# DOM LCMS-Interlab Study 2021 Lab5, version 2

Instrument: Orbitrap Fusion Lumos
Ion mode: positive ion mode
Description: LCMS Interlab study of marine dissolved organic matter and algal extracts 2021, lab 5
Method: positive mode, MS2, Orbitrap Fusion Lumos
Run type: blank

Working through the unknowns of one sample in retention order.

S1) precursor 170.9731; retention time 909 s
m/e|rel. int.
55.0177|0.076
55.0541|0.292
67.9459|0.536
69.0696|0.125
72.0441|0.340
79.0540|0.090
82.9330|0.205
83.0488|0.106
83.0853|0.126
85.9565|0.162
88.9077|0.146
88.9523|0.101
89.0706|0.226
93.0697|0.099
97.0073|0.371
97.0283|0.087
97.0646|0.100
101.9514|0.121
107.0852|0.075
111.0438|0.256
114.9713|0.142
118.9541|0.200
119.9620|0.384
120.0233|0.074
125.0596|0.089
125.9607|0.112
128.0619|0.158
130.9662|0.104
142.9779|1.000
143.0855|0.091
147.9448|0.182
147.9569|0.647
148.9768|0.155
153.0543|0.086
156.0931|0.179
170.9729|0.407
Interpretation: Losses from the precursor: CO to 142.9779. Formula: undetermined. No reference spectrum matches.

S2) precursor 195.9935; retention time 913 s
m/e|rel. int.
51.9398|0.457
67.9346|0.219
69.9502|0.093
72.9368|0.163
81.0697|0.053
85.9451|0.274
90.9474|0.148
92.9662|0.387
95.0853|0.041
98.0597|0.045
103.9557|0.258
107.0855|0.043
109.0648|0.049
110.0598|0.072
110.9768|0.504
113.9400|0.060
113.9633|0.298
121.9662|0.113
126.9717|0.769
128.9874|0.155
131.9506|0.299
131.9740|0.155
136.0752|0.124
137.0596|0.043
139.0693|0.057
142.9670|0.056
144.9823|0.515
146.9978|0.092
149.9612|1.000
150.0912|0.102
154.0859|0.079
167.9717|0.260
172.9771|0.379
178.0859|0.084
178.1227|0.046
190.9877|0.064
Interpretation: Reads as inorganic or metal-containing ion.

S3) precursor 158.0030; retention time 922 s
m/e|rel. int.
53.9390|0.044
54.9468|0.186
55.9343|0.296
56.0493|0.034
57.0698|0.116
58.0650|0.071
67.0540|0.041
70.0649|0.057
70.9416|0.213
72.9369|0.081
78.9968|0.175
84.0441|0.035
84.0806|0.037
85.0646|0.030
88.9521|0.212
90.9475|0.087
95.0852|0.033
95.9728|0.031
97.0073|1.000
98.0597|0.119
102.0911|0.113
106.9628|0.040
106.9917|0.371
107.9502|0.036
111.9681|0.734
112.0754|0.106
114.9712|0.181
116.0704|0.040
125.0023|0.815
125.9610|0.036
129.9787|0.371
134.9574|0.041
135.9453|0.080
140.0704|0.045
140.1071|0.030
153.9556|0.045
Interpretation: Formula: undetermined. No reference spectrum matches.

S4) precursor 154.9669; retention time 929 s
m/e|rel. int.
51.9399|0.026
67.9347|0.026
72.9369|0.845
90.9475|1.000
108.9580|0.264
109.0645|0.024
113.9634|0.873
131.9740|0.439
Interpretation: Reads as inorganic or metal-containing ion.

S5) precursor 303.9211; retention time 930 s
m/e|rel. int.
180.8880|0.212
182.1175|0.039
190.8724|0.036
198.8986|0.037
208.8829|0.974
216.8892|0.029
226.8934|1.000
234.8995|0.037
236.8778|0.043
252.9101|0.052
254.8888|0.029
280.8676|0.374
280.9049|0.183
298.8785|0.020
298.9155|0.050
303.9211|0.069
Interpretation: Reads as inorganic or metal-containing ion.

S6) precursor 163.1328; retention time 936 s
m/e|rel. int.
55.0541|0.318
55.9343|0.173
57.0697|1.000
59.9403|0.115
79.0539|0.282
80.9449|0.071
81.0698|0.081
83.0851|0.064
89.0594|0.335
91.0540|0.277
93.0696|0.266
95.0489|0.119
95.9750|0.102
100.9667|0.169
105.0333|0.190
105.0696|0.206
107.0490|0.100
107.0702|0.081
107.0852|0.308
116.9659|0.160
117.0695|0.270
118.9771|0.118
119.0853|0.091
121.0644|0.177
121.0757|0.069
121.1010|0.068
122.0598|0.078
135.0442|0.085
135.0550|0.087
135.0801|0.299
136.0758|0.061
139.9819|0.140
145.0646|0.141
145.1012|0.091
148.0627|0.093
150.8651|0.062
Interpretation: C8H19O3+; most likely C8H18O3 as [M+H]+. No structure assigned.

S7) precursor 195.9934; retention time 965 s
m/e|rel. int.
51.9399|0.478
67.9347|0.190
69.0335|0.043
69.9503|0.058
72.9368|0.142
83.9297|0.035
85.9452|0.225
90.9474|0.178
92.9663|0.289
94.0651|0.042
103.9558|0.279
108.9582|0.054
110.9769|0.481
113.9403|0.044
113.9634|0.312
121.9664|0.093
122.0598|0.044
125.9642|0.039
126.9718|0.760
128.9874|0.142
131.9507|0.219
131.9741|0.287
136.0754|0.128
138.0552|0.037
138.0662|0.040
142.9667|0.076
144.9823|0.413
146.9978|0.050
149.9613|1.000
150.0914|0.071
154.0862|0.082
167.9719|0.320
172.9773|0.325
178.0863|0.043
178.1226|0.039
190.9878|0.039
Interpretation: Reads as inorganic or metal-containing ion.

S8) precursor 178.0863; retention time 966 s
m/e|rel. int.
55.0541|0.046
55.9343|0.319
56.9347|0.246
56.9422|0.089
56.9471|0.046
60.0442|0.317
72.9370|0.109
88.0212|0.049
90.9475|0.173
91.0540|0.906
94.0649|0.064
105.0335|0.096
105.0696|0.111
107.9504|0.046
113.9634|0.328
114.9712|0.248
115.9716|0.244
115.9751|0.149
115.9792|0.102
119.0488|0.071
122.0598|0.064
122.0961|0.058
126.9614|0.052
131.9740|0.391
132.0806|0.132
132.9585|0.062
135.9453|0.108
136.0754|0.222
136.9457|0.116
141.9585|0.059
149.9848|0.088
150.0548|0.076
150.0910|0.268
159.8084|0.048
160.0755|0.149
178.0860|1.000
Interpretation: Ion formula C10H12NO2+; adduct and structure open.
